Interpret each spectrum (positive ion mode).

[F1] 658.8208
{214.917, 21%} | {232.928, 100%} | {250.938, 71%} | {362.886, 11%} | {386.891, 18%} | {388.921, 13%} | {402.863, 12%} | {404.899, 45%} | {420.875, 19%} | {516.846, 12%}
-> Likely inorganic or metal-containing ion. Retention time: 1.8 min.

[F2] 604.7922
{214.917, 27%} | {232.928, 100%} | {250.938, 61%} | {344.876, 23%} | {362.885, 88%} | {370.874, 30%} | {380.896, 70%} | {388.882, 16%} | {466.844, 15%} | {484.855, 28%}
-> Likely inorganic or metal-containing ion. Retention time: 1.8 min.

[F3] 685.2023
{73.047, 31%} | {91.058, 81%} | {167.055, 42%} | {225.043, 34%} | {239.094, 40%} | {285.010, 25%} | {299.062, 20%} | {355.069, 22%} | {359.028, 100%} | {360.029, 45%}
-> Likely siloxane background ion. A better scan would help confirm this. Retention time: 2.2 min.

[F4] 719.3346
{102.055, 10%} C4H8NO2+ | {120.081, 16%} C8H10N+ | {147.076, 39%} C5H11N2O3+ | {191.118, 22%} C11H15N2O+ | {219.112, 27%} | {240.097, 14%} | {244.129, 100%} | {337.009, 9%} | {337.043, 8%} | {348.156, 11%}
-> Tentative composition C32H47N8O11+. Retention time: 3.8 min.
Structure candidates for C32H46N8O11 [M+H]+, most likely first: CC(N)C(=O)NC(Cc1ccccc1)C(=O)NC(CCC(=O)O)C(=O)NC(CCC(N)=O)C(=O)N1CCCC1C(=O)NC(CCC(N)=O)C(=O)O (in silico) (0.13); other (0.87)

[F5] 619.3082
{70.066, 85%} C4H8N+ | {116.070, 13%} C5H10NO2+ | {126.055, 23%} C6H8NO2+ | {195.112, 27%} C10H15N2O2+ | {213.123, 100%} C10H17N2O3+ | {266.113, 16%} C12H16N3O4+ | {292.129, 30%} C14H18N3O4+ | {310.139, 40%} | {310.176, 85%} C15H24N3O4+ | {407.229, 57%}
-> Likely formula C29H42N6O9 ([M+H]+, ion C29H43N6O9+). Retention time: 4.1 min.

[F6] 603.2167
{96.069, 17%} | {97.076, 13%} C5H9N2+ | {211.090, 8%} | {261.080, 11%} | {474.173, 8%} C21H28N7O2S2+ | {520.179, 11%} | {532.180, 12%} C23H30N7O4S2+ (C3H5NO lost) | {585.205, 100%} C26H33N8O4S2+ (H2O lost) | {586.208, 20%} | {603.215, 38%} precursor
-> Tentative composition C26H35N8O5S2+. Retention time: 4.3 min.

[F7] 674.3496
{70.066, 20%} C4H8N+ | {143.118, 5%} C7H15N2O+ | {147.076, 12%} C5H11N2O3+ | {233.128, 15%} C13H17N2O2+ | {244.129, 100%} | {245.132, 6%} | {261.123, 11%} C14H17N2O3+ | {268.165, 5%} | {336.995, 4%} | {337.029, 5%}
-> Tentatively CC(N)C(=O)NC(C(=O)N1CCCC1C(=O)NC(Cc1ccc(O)cc1)C(=O)N1CCCC1C(=O)NC(CCC(N)=O)C(=O)O)C(C)C or a related isomer (C32H47N7O9, [M+H]+). Retention time: 4.3 min.
Structure candidates for C32H47N7O9 [M+H]+, most likely first: CC(N)C(=O)NC(C(=O)N1CCCC1C(=O)NC(Cc1ccc(O)cc1)C(=O)N1CCCC1C(=O)NC(CCC(N)=O)C(=O)O)C(C)C (0.54); other (0.46)

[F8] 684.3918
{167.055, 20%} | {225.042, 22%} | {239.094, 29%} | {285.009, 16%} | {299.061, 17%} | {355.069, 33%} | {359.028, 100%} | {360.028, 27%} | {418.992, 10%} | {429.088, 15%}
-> Likely siloxane background ion. Retention time: 4.9 min.

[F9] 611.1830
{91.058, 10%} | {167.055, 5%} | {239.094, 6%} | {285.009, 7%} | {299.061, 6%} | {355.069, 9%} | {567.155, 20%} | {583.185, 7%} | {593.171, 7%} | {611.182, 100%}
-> Likely siloxane background ion. A better scan would help confirm this. Retention time: 5.0 min.

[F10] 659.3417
{70.066, 45%} C4H8N+ | {96.004, 5%} | {127.032, 7%} | {148.858, 5%} | {185.099, 8%} | {210.864, 5%} | {217.133, 18%} C13H17N2O+ | {245.112, 100%} | {246.117, 7%} | {305.910, 5%}
-> Likely CC(NC(=O)C(N)C(C)C)C(=O)N1CCCC1C(=O)NC(Cc1ccccc1)C(=O)N1CCCC1C(=O)NC(CCC(=O)O)C(=O)O or a close isomer (C32H46N6O9, [M+H]+). Retention time: 5.0 min.
Structure candidates for C32H46N6O9 [M+H]+, most likely first: CC(NC(=O)C(N)C(C)C)C(=O)N1CCCC1C(=O)NC(Cc1ccccc1)C(=O)N1CCCC1C(=O)NC(CCC(=O)O)C(=O)O (0.71); other (0.29)

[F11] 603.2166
{96.068, 21%} | {261.081, 35%} | {457.146, 29%} | {474.174, 100%} C21H28N7O2S2+ | {531.195, 75%} | {557.210, 21%} C25H33N8O3S2+ (CH2O2 lost) | {559.188, 33%} C24H31N8O4S2+ (C2H4O lost) | {575.220, 36%} C25H35N8O4S2+ (CO lost) | {585.205, 55%} C26H33N8O4S2+ (H2O lost) | {603.216, 54%} precursor
-> Likely formula C26H34N8O5S2 ([M+H]+, ion C26H35N8O5S2+). Retention time: 5.1 min.

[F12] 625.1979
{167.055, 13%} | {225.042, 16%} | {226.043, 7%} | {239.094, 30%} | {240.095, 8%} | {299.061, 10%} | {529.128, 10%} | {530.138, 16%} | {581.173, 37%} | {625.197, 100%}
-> Tentative composition C26H34N8NaO5S2+. This ion alone may not settle the call. Retention time: 5.1 min.

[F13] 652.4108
{87.044, 14%} C4H7O2+ | {89.060, 100%} C4H9O2+ (*CCOCCO) | {131.070, 3%} | {133.086, 45%} C6H13O3+ (*CCOCCOCCO) | {177.112, 7%} C8H17O4+ (*CCOCCOCCOCCO)
-> [M+NH4]+ of C28H58O15, probably HO-PEG14-OH, OCCOCCOCCOCCOCCOCCOCCOCCOCCOCCOCCOCCOCCOCCO. Retention time: 5.1 min.
Structure candidates for C28H58O15 [M+NH4]+, most likely first: HO-PEG14-OH, OCCOCCOCCOCCOCCOCCOCCOCCOCCOCCOCCOCCOCCOCCO (0.86); other (0.14)

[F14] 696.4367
{73.065, 3%} | {87.044, 17%} C4H7O2+ | {89.060, 100%} C4H9O2+ (*CCOCCO) | {90.063, 3%} | {131.070, 3%} | {133.086, 51%} C6H13O3+ (*CCOCCOCCO) | {177.112, 9%} C8H17O4+ (*CCOCCOCCOCCO)
-> [M+NH4]+ of C30H62O16, probably HO-PEG15-OH, OCCOCCOCCOCCOCCOCCOCCOCCOCCOCCOCCOCCOCCOCCOCCO. Retention time: 5.2 min.
Structure candidates for C30H62O16 [M+NH4]+, most likely first: HO-PEG15-OH, OCCOCCOCCOCCOCCOCCOCCOCCOCCOCCOCCOCCOCCOCCOCCO (0.89); other (0.11)

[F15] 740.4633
{87.045, 19%} C4H7O2+ | {89.060, 100%} C4H9O2+ (*CCOCCO) | {131.070, 5%} C6H11O3+ | {133.086, 50%} C6H13O3+ (*CCOCCOCCO) | {177.112, 6%} C8H17O4+ (*CCOCCOCCOCCO) | {190.085, 2%} | {277.265, 2%} | {476.350, 3%} | {563.104, 2%}
-> [M+NH4]+ of C32H66O17, probably HO-PEG16-OH, OCCOCCOCCOCCOCCOCCOCCOCCOCCOCCOCCOCCOCCOCCOCCOCCO. Retention time: 5.3 min.
Structure candidates for C32H66O17 [M+NH4]+, most likely first: HO-PEG16-OH, OCCOCCOCCOCCOCCOCCOCCOCCOCCOCCOCCOCCOCCOCCOCCOCCO (0.84); other (0.16)

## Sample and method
Organism or sample type: Microcystis aeruginosa
Acquired on: Orbitrap Fusion
Sample: strain: PCC9806; method: Orbitrap Fusion
Study: Microcystis cobalamin chemotyping
Accession: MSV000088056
